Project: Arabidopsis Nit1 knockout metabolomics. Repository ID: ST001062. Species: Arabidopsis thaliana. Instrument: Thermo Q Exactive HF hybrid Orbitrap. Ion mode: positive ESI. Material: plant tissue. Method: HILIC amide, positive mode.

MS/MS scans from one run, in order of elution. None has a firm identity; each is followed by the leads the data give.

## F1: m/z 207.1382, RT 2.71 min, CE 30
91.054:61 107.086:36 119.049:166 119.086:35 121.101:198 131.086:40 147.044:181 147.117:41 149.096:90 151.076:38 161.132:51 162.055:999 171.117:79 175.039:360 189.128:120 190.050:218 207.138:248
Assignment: The ion is C13H19O2+. Much of the strong signal is not assigned to this ion. The spectrum may be mixed.

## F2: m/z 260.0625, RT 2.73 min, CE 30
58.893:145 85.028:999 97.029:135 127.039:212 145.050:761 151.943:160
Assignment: Small ions: 127.039 C6H7O3+, 97.029 C5H5O2+, 85.028 C4H5O2+. Candidate ion formulas, none certain: C7H18NO5S2+ (78% of fragment height). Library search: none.

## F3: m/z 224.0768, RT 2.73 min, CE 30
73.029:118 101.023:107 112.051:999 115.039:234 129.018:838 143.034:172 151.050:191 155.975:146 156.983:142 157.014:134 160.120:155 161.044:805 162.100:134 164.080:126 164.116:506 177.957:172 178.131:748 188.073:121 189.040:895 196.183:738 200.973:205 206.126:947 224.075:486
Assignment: The ion is C7H14NO7+. This scan alone may not settle the call.

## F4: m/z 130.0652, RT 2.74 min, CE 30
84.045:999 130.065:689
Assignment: Ion formula probably C9H8N+. This scan alone may not settle the call. Much of the strong signal is not assigned to this ion. The spectrum may be mixed.

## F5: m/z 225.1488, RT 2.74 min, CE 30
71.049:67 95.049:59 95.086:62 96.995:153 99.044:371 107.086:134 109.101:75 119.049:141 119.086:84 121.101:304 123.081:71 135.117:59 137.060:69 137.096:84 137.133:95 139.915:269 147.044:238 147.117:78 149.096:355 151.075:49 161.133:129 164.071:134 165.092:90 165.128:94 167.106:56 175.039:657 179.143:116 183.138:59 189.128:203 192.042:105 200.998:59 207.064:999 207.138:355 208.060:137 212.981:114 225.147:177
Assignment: The ion is C13H21O3+. Much of the strong signal is not assigned to this ion. The spectrum may be mixed.

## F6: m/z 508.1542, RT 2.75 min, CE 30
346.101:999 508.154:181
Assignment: Ion formula probably C26H26N3O6S+.
Assigned peaks: 346.101 C20H16N3OS+; 508.154 C26H26N3O6S+ (precursor)

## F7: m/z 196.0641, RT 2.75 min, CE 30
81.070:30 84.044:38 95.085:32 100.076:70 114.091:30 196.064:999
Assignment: [M+H]+ of C6H13NO4S, probably MES, O=S(=O)(O)CCN1CCOCC1. The spectrum may be mixed.
Assigned peaks: 81.070 C6H9+; 84.044 C4H6NO+; 100.076 C5H10NO+ methylene-morpholinium; 114.091 C6H12NO+ (*CCN1CCOCC1); 196.064 C6H14NO4S+ (precursor)
Ranked candidates for C6H13NO4S [M+H]+: MES, O=S(=O)(O)CCN1CCOCC1 (74%); something else (26%)

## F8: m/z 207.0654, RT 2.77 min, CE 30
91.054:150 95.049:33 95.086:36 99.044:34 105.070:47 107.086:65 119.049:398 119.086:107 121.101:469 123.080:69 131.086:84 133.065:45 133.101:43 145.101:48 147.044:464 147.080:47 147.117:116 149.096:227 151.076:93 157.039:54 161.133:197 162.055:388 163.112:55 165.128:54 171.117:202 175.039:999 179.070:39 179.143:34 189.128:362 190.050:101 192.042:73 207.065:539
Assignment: [M+H-H2O]+ of C11H12O5, probably Sinapic acid, COc1cc(C=CC(=O)O)cc(OC)c1O. Class: Cinnamic acids and derivatives. The spectrum may be mixed.
Assigned peaks: 91.054 C7H7+ benzyl/tropylium; 105.070 C8H9+; 107.086 C8H11+; 119.049 C8H7O+; 119.086 C9H11+; 123.080 C8H11O+; 133.065 C9H9O+; 147.044 C9H7O2+ coumaroyl acylium; 151.076 C9H11O2+; 175.039 C10H7O3+; 207.065 C11H11O4+ (precursor)
Ranked candidates for C11H12O5 [M+H-H2O]+: Sinapic acid, COc1cc(C=CC(=O)O)cc(OC)c1O (76%); something else (24%)
